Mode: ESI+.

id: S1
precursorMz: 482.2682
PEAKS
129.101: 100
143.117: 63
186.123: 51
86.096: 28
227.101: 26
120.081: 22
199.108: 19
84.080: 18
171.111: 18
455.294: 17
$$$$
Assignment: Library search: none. No formula scored well. Fragments with one fitting formula: 120.081 C8H10N+, 86.096 C5H12N+, 84.080 C5H10N+. Eluted at 229 s.

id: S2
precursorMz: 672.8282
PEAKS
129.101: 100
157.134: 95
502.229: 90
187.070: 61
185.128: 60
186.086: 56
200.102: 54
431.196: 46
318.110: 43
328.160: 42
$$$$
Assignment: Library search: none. No formula scored well. Fragments with one fitting formula: 157.134 C8H17N2O+. Eluted at 226 s.

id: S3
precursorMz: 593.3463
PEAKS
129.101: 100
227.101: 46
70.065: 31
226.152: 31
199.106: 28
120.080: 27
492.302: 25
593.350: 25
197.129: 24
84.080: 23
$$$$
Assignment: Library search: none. No formula scored well. Fragments with one fitting formula: 120.080 C8H10N+, 70.065 C4H8N+. Eluted at 227 s.

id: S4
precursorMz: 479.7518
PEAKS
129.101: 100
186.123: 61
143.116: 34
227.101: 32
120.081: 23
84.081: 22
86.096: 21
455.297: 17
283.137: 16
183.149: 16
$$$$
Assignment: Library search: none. No formula scored well. Fragments with one fitting formula: 120.081 C8H10N+, 86.096 C5H12N+, 84.081 C5H10N+. Eluted at 227 s.

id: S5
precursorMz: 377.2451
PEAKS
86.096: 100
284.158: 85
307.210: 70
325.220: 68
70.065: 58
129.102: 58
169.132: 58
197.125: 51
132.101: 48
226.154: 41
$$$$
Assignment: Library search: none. No formula scored well. Fragments with one fitting formula: 86.096 C5H12N+, 70.065 C4H8N+. Eluted at 225 s.

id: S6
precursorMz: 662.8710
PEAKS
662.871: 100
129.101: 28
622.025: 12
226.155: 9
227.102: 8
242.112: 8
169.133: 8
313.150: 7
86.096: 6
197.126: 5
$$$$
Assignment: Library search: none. No formula scored well. Fragments with one fitting formula: 86.096 C5H12N+. Eluted at 224 s.

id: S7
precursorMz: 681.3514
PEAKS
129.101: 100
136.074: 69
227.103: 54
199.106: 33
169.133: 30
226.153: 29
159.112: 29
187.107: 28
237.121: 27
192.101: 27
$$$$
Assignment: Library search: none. No formula scored well. Fragments with one fitting formula: 159.112 C7H15N2O2+. Eluted at 226 s.

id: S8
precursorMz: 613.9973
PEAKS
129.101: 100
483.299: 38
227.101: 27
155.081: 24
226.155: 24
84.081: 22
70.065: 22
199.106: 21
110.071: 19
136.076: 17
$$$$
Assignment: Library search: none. No formula scored well. Fragments with one fitting formula: 155.081 C7H11N2O2+, 136.076 C8H10NO+, 110.071 C5H8N3+, 84.081 C5H10N+, 70.065 C4H8N+. Eluted at 230 s.

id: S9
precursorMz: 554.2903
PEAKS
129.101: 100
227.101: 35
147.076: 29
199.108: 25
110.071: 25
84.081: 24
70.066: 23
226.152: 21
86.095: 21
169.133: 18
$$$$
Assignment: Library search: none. No formula scored well. Fragments with one fitting formula: 110.071 C5H8N3+, 84.081 C5H10N+. Eluted at 228 s.

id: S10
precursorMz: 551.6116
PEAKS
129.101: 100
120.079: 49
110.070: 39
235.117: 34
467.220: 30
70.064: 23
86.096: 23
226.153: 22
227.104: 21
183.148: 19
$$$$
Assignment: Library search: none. No formula scored well. Fragments with one fitting formula: 86.096 C5H12N+. Eluted at 230 s.

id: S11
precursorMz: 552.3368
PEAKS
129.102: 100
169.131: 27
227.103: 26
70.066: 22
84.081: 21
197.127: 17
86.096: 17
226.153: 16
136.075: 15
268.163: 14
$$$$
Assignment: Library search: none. No formula scored well. Fragments with one fitting formula: 129.102 C6H13N2O+, 86.096 C5H12N+, 84.081 C5H10N+, 70.066 C4H8N+. Eluted at 225 s.

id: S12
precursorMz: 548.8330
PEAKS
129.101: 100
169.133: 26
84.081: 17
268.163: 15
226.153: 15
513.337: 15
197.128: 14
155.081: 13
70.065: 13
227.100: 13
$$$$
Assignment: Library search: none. No formula scored well. Fragments with one fitting formula: 84.081 C5H10N+, 70.065 C4H8N+. Eluted at 225 s.

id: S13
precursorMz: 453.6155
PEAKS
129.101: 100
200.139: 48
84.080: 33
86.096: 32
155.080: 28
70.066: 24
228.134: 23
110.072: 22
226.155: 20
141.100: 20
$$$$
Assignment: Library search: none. No formula scored well. Fragments with one fitting formula: 86.096 C5H12N+. Eluted at 224 s.

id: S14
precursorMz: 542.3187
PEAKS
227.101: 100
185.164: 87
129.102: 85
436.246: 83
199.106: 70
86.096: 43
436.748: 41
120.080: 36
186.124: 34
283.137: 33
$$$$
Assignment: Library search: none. No formula scored well. Eluted at 229 s.

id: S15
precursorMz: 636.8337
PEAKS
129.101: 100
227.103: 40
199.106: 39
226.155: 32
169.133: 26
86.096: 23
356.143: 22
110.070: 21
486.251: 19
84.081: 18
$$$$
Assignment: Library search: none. No formula scored well. Fragments with one fitting formula: 86.096 C5H12N+, 84.081 C5H10N+. Eluted at 227 s.

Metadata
Source given for the study: food metagenome
MS platform: maXis
Preparation in this study: Standard ethanol extraction; C18 reversed-phase UHPLC; Bruker maXis Impact Q-TOF, positive polarity data-dependent MS/MS.
Extract: ethanol
Material: duck (breast) raw
Treatment: raw
Method: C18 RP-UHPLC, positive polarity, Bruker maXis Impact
Study: GFOP - Food - Plate5 meat
Tags: Global FoodOmics, food, metabolome, meat, raw, microbiome
